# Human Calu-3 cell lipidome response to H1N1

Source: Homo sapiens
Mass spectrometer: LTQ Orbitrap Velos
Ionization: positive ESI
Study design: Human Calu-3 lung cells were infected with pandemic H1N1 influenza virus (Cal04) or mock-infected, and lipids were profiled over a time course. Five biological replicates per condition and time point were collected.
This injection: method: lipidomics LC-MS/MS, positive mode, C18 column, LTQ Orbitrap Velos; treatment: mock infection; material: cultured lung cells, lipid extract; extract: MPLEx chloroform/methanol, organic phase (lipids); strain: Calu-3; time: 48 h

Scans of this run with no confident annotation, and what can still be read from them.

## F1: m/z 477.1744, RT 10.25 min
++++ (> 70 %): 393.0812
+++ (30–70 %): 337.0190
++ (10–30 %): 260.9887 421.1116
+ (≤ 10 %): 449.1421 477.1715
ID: Losses from the precursor: C4H8 to 421.1116. Candidate ion formulas, none certain: C24H29O10+ (89% of fragment height). Under C24H29O10+: assigned ions: 449.1421 C22H25O10+, 421.1116 C20H21O10+, 393.0812 C18H17O10+, 337.0190 C14H9O10+, 260.9887 C8H5O10+. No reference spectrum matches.

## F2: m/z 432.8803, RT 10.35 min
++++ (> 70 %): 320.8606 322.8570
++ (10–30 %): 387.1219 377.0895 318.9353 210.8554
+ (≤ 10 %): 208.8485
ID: Reads as inorganic or metal-containing ion. A better scan would help confirm this.

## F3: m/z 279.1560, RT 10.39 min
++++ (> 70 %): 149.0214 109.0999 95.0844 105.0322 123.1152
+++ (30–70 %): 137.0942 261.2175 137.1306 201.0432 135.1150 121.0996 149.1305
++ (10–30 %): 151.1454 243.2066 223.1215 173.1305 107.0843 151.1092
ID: No formula scored well. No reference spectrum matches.

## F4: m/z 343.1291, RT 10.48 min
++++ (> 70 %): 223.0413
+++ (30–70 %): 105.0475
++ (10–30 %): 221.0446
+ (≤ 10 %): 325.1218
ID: Best ion formula, uncertain: C18H19N2O5+.
Annotated peaks: 221.0446: C11H9O5+ loss of C7H10N2

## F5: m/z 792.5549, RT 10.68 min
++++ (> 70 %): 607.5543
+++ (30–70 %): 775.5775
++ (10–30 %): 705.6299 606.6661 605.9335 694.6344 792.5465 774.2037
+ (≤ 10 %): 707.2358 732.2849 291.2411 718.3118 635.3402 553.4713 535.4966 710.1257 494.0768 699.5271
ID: Best ion formula, uncertain: C45H79NO8P+. Some main peaks are unassigned, so the spectrum may be mixed.

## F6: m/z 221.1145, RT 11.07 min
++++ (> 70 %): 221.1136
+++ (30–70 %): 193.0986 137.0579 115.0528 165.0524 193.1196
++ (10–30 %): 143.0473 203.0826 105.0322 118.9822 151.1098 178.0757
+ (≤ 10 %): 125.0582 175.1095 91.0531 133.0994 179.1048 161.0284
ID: Losses from the precursor: CO to 193.1196, C2H2O to 179.1048, CH2O2 to 175.1095, C4H8 to 165.0524. No formula scored well. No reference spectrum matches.

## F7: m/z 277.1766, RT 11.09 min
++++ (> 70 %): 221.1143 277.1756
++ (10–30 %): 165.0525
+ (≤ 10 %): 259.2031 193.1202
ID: Best ion formula, uncertain: C15H26NaO3+. The call may need more than this one scan.
Annotated peaks: 165.0525: C7H10NaO3+ loss of C8H16 | 193.1202: C10H18NaO2+ loss of C5H8O | 221.1143: C11H18NaO3+ loss of C4H8 | 277.1756: C15H26NaO3+ precursor
Chance of each structure for C15H26O3 [M+Na]+: 6-Acetoxydihydrotheaspirane, CC(=O)OC1(C)CCCC(C)(C)C12CCC(C)O2: 0.27 | none of these: 0.73

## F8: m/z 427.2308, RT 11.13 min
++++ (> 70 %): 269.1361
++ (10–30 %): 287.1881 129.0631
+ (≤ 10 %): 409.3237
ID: Best ion formula, uncertain: C20H36NaO8+.
Annotated peaks: 269.1361: C12H22NaO5+ loss of C8H14O3

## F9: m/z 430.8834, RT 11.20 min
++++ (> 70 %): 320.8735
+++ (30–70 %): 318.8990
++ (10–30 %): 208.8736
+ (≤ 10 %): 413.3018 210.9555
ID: Reads as inorganic or metal-containing ion.

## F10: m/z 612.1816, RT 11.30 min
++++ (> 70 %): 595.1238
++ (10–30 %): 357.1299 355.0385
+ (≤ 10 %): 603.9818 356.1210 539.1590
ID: Reads as siloxane background ion. A better scan would help confirm this.

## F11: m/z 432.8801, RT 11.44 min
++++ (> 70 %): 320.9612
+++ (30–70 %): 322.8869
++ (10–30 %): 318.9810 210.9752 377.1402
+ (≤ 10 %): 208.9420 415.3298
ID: Reads as inorganic or metal-containing ion. A better scan would help confirm this.

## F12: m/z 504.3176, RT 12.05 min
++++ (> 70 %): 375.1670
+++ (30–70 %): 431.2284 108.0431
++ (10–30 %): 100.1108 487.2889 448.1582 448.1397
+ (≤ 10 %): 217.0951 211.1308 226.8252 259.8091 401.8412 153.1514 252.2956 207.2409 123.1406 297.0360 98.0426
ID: Losses from the precursor: NH3 to 487.2889. No formula scored well. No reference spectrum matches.

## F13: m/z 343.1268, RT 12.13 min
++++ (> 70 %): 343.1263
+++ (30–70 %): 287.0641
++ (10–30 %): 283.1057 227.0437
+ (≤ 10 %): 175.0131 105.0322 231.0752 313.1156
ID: Losses from the precursor: C4H8 to 287.0641, C2H4O2 to 283.1057. No formula scored well. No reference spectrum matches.

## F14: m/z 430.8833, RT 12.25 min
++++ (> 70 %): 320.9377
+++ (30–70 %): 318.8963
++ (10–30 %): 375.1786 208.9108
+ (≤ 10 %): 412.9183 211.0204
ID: Reads as inorganic or metal-containing ion.

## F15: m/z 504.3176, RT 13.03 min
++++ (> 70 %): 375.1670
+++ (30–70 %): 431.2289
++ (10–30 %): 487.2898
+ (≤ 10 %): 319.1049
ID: Losses from the precursor: NH3 to 487.2898. Candidate ion formulas, none certain: C25H46NO9+ (73% of fragment height); C26H50NO4S2+ (81% of fragment height). Top candidate: [M+NH4]+ of C25H42O9. Under C25H46NO9+: main product ions: 487.2898 C25H43O9+, 431.2289 C21H35O9+, 375.1670 C17H27O9+. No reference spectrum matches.

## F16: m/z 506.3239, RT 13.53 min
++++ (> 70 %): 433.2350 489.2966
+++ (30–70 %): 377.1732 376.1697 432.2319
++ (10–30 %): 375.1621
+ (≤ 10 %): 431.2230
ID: Losses from the precursor: NH3 to 489.2966. Candidate ion formulas, none certain: C25H49NO7P+ (52% of fragment height). Under C25H49NO7P+: fragment formulas: 489.2966 C25H46O7P+, 433.2350 C21H38O7P+, 377.1732 C17H30O7P+. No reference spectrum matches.

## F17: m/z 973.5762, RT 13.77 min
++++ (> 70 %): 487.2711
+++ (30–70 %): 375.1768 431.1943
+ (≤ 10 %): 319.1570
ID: Best ion formula, uncertain: C54H82N2NaO12+. A better scan would help confirm this.

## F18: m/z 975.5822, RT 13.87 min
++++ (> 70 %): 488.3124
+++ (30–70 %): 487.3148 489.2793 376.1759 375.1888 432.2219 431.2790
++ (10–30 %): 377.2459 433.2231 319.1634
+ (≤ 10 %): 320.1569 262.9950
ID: Best ion formula, uncertain: C54H82N2NaO12+. What was isolated is the M+2 isotope of that ion.

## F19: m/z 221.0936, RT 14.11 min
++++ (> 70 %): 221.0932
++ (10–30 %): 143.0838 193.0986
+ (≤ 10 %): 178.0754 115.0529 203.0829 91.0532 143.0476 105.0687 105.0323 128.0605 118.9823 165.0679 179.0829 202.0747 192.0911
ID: Losses from the precursor: H2O to 203.0829, CO to 193.0986, C6H6 to 143.0476. Candidate ion formulas, none certain: C14H14NaO+ (67% of fragment height). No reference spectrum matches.

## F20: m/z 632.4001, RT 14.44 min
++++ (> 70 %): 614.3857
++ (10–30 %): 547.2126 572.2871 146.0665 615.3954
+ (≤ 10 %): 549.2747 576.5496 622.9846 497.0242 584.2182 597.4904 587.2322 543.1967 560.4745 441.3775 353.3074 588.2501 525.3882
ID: No formula scored well. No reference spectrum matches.

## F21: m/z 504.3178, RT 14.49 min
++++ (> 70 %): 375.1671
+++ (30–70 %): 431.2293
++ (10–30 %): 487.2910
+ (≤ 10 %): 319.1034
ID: Losses from the precursor: NH3 to 487.2910. Candidate ion formulas, none certain: C26H50NO4S2+ (96% of fragment height). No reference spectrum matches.

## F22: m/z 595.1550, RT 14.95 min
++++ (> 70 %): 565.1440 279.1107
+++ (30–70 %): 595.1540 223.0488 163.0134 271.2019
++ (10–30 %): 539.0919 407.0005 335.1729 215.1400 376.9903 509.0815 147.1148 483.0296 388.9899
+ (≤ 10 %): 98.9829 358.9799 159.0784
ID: Losses from the precursor: CH2O to 565.1440, C4H8 to 539.0919. Candidate ion formulas, none certain: C29H27N2O12+ (87% of fragment height). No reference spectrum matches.

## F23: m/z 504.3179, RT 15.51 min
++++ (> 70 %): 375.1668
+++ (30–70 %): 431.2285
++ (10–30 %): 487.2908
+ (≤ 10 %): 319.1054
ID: Losses from the precursor: NH3 to 487.2908. No formula scored well. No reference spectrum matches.

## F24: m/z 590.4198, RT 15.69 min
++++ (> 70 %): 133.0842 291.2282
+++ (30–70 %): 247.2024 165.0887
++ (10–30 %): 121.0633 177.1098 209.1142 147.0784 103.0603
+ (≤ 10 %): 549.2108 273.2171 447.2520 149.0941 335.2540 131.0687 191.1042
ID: Candidate ion formulas, none certain: C30H60N3O6S+ (84% of fragment height). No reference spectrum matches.

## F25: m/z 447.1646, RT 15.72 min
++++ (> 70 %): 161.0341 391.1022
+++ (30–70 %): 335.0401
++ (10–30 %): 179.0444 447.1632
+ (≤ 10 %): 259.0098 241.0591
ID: Losses from the precursor: C4H8 to 391.1022. Candidate ion formulas, none certain: C22H24N4NaO5+ (100% of fragment height). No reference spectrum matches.
